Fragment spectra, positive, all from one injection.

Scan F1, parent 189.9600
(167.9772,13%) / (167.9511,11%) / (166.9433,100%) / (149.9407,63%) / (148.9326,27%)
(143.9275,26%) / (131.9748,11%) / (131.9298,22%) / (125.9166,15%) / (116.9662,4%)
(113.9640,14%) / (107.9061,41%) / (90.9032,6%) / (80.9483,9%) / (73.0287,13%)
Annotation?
Likely inorganic or metal-containing ion. Elutes at 9.0 min.

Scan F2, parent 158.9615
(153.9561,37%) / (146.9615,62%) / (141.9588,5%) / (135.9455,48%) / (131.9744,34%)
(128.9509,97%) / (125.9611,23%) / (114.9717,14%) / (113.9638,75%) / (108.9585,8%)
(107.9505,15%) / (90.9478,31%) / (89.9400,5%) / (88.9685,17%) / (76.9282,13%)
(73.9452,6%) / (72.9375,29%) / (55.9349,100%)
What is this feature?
Likely inorganic or metal-containing ion. Elutes at 9.0 min.

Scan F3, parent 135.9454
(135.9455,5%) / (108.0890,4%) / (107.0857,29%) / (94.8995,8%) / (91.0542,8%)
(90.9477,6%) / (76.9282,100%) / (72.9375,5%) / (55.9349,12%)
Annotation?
Likely inorganic or metal-containing ion. Elutes at 8.9 min.

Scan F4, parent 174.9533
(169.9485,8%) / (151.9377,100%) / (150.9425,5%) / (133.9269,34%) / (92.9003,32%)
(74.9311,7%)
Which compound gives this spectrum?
Likely inorganic or metal-containing ion. Elutes at 8.8 min.

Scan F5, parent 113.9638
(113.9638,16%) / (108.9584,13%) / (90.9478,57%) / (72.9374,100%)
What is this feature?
Reads as iron adduct ion (FeC2H4NO+). Elutes at 8.9 min.

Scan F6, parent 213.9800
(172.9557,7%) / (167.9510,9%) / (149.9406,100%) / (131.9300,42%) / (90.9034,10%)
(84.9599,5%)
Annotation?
Likely inorganic or metal-containing ion. Elutes at 8.8 min.

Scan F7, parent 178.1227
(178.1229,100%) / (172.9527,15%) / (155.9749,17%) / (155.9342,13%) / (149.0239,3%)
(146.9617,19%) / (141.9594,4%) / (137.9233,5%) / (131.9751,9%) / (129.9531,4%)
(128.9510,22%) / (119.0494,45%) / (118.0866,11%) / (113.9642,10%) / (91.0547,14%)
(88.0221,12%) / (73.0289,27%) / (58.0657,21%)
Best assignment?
[M]+ of C11H16NO; a weak lead is trimethyl(phenacyl)azanium, C[N+](C)(C)CC(=O)c1ccccc1 or something close to it. Elutes at 9.0 min.

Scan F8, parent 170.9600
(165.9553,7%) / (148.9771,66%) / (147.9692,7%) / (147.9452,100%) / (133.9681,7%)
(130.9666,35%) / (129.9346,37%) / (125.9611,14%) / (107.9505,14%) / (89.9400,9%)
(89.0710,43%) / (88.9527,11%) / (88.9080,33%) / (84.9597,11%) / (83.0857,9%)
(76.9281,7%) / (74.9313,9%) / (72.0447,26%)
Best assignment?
Likely inorganic or metal-containing ion. Elutes at 8.9 min.

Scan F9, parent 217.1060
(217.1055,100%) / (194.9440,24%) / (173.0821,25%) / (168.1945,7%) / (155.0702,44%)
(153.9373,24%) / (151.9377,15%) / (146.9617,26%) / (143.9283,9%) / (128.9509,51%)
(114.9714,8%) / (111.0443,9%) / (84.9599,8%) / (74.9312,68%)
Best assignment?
Tentative composition C9H14N4NaO+. This scan alone may not settle the call. Some main peaks are unassigned, so the spectrum may be mixed. Elutes at 8.8 min.

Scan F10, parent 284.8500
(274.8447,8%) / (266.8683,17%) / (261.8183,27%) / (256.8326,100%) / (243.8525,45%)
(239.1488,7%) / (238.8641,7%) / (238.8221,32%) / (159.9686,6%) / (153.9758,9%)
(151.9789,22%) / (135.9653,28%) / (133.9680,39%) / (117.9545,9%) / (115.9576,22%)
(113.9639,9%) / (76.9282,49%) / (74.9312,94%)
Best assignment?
Likely inorganic or metal-containing ion. Elutes at 8.8 min.

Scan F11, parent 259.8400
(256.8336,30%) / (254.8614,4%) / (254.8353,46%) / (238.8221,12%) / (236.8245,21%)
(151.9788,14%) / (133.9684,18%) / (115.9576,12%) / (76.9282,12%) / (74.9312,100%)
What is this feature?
Likely inorganic or metal-containing ion. Elutes at 8.8 min.

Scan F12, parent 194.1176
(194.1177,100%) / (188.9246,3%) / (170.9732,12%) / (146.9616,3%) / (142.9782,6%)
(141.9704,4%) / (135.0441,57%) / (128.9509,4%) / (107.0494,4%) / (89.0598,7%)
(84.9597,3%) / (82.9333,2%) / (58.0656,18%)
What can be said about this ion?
Composition C11H16NO2+; not identified further. This scan alone may not settle the call. Elutes at 8.9 min.
Peak formulas, by exact mass: 194.1177 C11H16NO2+ (precursor); 135.0441 C8H7O2+ (C3H9N lost); 107.0494 C7H7O+ (C4H9NO lost); 58.0656 C3H8N+
Structure candidates, most likely first: 4-[2-(methylamino)propyl]benzoic acid, CNC(C)Cc1ccc(C(=O)O)cc1 as [M+H]+: 0.05; 3,4-Methylenedioxy-N-methylamphetamine (MDMA), CNC(C)Cc1ccc2c(c1)OCO2 as [M+H]+: 0.05; (4-carboxyphenyl)methyl-trimethylazanium, C[N+](C)(C)Cc1ccc(C(=O)O)cc1 as [M]+: 0.05; other: 0.85

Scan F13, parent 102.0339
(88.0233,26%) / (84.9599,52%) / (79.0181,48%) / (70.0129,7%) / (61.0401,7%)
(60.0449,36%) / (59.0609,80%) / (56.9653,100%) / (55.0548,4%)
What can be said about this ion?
No formula scored well. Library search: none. Elutes at 8.9 min.

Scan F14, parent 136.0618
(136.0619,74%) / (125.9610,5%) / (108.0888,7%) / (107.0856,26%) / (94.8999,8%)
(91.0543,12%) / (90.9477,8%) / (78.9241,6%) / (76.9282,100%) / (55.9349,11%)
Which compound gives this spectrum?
Likely inorganic or metal-containing ion. This scan alone may not settle the call. Elutes at 9.0 min.

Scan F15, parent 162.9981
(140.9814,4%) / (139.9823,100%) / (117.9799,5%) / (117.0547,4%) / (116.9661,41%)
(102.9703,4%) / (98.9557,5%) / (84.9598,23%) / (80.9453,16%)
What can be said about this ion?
Likely inorganic or metal-containing ion. This scan alone may not settle the call. Elutes at 8.8 min.

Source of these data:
Source given for the study: environmental samples
MS platform: Q Exactive
Preparation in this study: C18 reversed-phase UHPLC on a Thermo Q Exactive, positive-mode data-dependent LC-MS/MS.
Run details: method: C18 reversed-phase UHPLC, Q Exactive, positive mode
Title: EMP 500 Metabolomics
